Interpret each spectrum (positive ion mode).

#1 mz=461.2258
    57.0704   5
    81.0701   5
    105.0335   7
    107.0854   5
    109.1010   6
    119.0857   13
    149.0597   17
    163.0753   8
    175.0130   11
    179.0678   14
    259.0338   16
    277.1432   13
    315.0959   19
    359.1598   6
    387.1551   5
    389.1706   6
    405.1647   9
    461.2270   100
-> Losses from the precursor: C4H8 to 405.1647. Ion C20H39NaO8P+, likely [M+Na]+ of C20H39O8P; structure open. Another ion of the same compound would help confirm this. (p = 0.74). Elutes at 4.0 min.

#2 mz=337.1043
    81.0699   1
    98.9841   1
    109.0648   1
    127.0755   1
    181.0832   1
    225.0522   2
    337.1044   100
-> Tentative composition C18H18NaO5+. (p = 0.51). Elutes at 4.0 min.

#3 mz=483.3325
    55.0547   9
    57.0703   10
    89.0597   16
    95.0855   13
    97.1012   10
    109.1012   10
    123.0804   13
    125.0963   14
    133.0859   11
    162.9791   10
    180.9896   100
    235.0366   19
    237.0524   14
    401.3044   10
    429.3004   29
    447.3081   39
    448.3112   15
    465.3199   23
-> Losses from the precursor: H2O to 465.3199, 3 H2O to 429.3004. Tentative composition C27H47O7+. A better scan would help confirm this. (p = 0.86). Elutes at 4.0 min.

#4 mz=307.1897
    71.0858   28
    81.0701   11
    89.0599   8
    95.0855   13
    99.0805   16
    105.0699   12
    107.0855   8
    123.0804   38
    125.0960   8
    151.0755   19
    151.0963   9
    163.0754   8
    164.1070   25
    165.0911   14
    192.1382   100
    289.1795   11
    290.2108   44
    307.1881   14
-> Losses from the precursor: H2O to 289.1795. Composition C18H27O4+; not identified further. A better scan would help confirm this. Elutes at 4.0 min.

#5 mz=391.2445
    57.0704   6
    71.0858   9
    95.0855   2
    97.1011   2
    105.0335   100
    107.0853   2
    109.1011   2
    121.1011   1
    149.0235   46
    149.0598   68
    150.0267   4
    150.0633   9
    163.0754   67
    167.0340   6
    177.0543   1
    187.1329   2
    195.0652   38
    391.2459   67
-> Tentative composition C21H36NaO5+. A better scan would help confirm this. (p = 0.67). Elutes at 4.0 min.

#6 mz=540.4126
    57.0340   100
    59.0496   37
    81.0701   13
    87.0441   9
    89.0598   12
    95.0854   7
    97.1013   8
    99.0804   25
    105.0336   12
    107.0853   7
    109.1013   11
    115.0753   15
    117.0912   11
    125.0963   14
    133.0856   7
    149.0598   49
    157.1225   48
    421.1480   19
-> Ion C27H58NO9+, likely [M+NH4]+ of C27H54O9; structure open. A better scan would help confirm this. (p = 0.79). Elutes at 4.0 min.
Possible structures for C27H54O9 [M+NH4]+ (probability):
- C=CCOCC(C)OCC(C)OCC(C)OCC(C)OCC(C)OCC(C)OCC(C)OCC(C)O (in silico), p=16%
- none of these, p=84%

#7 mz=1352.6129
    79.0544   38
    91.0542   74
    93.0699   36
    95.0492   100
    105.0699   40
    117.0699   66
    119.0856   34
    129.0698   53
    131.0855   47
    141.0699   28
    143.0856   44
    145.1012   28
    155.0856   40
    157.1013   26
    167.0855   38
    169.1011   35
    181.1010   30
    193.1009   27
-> By mass alone: 155.0856 C12H11+, 143.0856 C11H11+, 131.0855 C10H11+, 129.0698 C10H9+, 117.0699 C9H9+, 105.0699 C8H9+, 91.0542 C7H7+, 79.0544 C6H7+. No confident formula. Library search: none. Elutes at 4.0 min.

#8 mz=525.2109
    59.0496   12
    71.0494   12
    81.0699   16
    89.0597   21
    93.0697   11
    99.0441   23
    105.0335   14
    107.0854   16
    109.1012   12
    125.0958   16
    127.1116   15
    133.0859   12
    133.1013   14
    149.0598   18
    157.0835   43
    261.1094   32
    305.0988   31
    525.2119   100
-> Ion C27H34NaO9+, likely [M+Na]+ of C27H34O9; structure open. A better scan would help confirm this. (p = 0.84). Elutes at 4.0 min.

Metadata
Organism or sample type: Homo sapiens
MS platform: Q Exactive
Time: day 7
Extract: ethanol-water (9:1)
Method: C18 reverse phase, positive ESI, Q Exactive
Material: arm skin swab
MassIVE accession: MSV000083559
